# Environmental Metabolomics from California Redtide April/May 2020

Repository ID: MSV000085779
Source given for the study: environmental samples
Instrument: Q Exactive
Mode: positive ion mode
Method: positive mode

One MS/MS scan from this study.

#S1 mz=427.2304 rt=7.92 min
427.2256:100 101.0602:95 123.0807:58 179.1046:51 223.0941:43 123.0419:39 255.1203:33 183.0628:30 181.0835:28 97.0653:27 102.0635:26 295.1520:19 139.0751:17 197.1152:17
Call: Small ions: 101.0602 C5H9O2+, 97.0653 C6H9O+.
